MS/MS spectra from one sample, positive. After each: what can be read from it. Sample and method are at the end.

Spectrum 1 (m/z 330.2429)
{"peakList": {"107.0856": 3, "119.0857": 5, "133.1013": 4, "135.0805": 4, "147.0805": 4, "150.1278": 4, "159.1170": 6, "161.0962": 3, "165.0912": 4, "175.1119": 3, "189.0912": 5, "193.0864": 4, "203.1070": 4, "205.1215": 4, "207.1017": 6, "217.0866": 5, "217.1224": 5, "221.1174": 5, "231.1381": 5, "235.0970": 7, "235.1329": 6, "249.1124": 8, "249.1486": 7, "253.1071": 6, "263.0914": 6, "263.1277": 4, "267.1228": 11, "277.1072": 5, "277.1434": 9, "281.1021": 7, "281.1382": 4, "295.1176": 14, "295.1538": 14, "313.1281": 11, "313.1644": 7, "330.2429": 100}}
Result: By mass alone: 165.0912 C10H13O2+, 159.1170 C12H15+, 150.1278 C10H16N+, 135.0805 C9H11O+, 133.1013 C10H13+, 119.0857 C9H11+, 107.0856 C8H11+. No formula scored well. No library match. tR 332 s.

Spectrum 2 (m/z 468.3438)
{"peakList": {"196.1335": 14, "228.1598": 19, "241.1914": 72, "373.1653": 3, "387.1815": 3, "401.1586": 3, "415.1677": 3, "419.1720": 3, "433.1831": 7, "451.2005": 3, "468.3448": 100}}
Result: Tentative formulas, best first: C25H46N3O5+ (46% of fragment height). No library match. tR 414 s.

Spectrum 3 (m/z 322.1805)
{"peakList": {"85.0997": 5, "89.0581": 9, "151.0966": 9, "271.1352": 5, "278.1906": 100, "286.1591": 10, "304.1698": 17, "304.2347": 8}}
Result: Best ion formula, uncertain: C21H24NO2+. This ion alone may not settle the call. (p = 0.57). tR 619 s.
Peak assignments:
304.1698 C21H22NO+ (H2O lost)
286.1591 C21H20N+ (2 H2O lost)
278.1906 C20H24N+ (CO2 lost)

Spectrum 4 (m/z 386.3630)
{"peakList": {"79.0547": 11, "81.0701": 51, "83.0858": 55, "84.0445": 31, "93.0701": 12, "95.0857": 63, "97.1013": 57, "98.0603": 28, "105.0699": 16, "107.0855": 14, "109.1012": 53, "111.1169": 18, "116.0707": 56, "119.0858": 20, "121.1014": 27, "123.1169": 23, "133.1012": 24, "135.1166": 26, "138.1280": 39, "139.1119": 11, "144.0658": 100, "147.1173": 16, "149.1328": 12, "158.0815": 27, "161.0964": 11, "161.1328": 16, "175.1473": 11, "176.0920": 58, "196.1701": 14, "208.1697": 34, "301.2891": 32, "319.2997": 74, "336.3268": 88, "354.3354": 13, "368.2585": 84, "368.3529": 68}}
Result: Likely formula C23H47NO3 ([M+H]+, ion C23H48NO3+). (p = 0.83). tR 650 s.
Peak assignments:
368.3529 C23H46NO2+ (H2O lost)
336.3268 C22H42NO+ (CH6O2 lost)
319.2997 C22H39O+ (CH9NO2 lost)
301.2891 C22H37+ (CH11NO3 lost)
208.1697 C13H22NO+
196.1701 C12H22NO+
175.1473 C13H19+
161.1328 C12H17+
149.1328 C11H17+
147.1173 C11H15+
139.1119 C9H15O+
138.1280 C9H16N+
135.1166 C10H15+
133.1012 C10H13+
123.1169 C9H15+
121.1014 C9H13+
119.0858 C9H11+
116.0707 C5H10NO2+
111.1169 C8H15+
109.1012 C8H13+
107.0855 C8H11+
105.0699 C8H9+
98.0603 C5H8NO+
97.1013 C7H13+
95.0857 C7H11+
93.0701 C7H9+
84.0445 C4H6NO+
83.0858 C6H11+
81.0701 C6H9+
79.0547 C6H7+

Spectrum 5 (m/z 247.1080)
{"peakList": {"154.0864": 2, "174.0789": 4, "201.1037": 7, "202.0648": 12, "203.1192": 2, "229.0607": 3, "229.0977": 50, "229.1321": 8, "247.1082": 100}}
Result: Likely formula C13H14N2O3 ([M+H]+, ion C13H15N2O3+). (p = 0.89). tR 136 s.
Peak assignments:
247.1082 C13H15N2O3+ (precursor)
229.0977 C13H13N2O2+ (H2O lost)
154.0864 C8H12NO2+ (C5H3NO lost)

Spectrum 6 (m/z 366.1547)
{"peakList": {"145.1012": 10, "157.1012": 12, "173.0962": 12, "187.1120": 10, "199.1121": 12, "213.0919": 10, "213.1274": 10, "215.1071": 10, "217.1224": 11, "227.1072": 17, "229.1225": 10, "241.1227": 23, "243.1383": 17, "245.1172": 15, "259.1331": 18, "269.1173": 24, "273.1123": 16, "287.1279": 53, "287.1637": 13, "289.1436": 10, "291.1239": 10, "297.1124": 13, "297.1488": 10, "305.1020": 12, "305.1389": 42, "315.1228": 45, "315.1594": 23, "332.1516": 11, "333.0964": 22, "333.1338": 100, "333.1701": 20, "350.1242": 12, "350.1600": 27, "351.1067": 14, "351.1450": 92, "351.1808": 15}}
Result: Best ion formula, uncertain: C18H24NO7+. tR 269 s.

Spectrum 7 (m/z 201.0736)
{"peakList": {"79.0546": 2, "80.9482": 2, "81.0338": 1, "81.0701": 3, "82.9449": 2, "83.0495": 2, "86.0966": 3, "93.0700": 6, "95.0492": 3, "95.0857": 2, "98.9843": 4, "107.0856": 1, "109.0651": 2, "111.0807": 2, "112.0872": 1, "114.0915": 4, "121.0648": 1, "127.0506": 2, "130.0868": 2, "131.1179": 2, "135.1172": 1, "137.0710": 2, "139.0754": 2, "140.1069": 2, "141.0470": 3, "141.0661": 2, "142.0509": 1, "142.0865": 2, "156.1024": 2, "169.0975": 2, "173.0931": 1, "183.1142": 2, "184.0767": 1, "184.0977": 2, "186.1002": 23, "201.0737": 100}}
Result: By mass alone: 141.0661 C6H9N2O2+, 137.0710 C7H9N2O+, 127.0506 C5H7N2O2+. No formula scored well. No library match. tR 41 s.

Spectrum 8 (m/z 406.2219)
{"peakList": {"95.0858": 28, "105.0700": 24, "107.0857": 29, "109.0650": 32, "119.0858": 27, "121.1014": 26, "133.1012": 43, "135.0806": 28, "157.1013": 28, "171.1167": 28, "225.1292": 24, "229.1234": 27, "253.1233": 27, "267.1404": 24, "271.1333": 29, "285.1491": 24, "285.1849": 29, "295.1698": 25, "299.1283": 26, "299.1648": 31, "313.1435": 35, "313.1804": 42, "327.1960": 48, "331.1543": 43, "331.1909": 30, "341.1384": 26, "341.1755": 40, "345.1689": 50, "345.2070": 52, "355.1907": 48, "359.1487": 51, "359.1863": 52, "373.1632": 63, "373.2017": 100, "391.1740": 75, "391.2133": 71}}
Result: Likely formula C22H28O6 ([M+NH4]+, ion C22H32NO6+). A better scan would help confirm this. (p = 0.87). tR 514 s.
Peak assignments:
359.1863 C21H27O5+ (CH5NO lost)
345.2070 C21H29O4+ (CH3NO2 lost)
341.1755 C21H25O4+ (CH7NO2 lost)
331.1909 C20H27O4+ (C2H5NO2 lost)
331.1543 C19H23O5+ (C3H9NO lost)
327.1960 C21H27O3+ (CH5NO3 lost)
313.1804 C20H25O3+ (C2H7NO3 lost)
313.1435 C19H21O4+ (C3H11NO2 lost)
299.1648 C19H23O3+
295.1698 C20H23O2+
285.1849 C19H25O2+
285.1491 C18H21O3+
271.1333 C17H19O3+
229.1234 C15H17O2+
171.1167 C13H15+
157.1013 C12H13+
135.0806 C9H11O+
133.1012 C10H13+
121.1014 C9H13+
119.0858 C9H11+
109.0650 C7H9O+
107.0857 C8H11+
105.0700 C8H9+
95.0858 C7H11+

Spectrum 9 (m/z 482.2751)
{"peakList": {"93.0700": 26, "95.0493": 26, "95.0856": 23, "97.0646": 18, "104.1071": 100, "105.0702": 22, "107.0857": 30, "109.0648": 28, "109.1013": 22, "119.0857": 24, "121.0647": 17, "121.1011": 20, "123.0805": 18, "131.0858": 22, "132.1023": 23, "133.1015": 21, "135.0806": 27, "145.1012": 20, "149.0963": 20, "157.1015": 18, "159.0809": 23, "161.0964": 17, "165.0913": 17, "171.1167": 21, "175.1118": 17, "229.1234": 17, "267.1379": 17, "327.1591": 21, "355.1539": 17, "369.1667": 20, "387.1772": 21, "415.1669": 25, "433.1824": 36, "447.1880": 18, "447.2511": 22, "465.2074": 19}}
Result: Best ion formula, uncertain: C25H40NO8+. This ion alone may not settle the call. (p = 0.79). tR 509 s.
Peak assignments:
229.1234 C15H17O2+
175.1118 C12H15O+
171.1167 C13H15+
165.0913 C10H13O2+
161.0964 C11H13O+
159.0809 C11H11O+
157.1015 C12H13+
149.0963 C10H13O+
135.0806 C9H11O+
133.1015 C10H13+
132.1023 C6H14NO2+
131.0858 C10H11+
123.0805 C8H11O+
121.1011 C9H13+
121.0647 C8H9O+
119.0857 C9H11+
109.1013 C8H13+
109.0648 C7H9O+
107.0857 C8H11+
105.0702 C8H9+
104.1071 C5H14NO+
97.0646 C6H9O+
95.0856 C7H11+
95.0493 C6H7O+
93.0700 C7H9+

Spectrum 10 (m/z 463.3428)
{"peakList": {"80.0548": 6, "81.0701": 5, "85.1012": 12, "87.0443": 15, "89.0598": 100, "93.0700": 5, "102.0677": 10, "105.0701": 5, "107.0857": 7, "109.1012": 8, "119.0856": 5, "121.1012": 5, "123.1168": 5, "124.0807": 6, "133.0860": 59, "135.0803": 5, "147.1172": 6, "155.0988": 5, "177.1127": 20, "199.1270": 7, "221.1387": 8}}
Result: By mass alone: 147.1172 C11H15+, 135.0803 C9H11O+, 133.0860 C6H13O3+, 121.1012 C9H13+, 109.1012 C8H13+, 107.0857 C8H11+, 89.0598 C4H9O2+, 87.0443 C4H7O2+, 85.1012 C6H13+. Commonly read as 133.0860 (polyethylene glycol unit), 89.0598 (polyethylene glycol unit), though other structures fit. No formula scored well. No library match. tR 633 s.

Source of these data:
Source given for the study: Ocean Environmental Samples
Acquired on: Q Exactive
This injection: method: Q Exactive
Data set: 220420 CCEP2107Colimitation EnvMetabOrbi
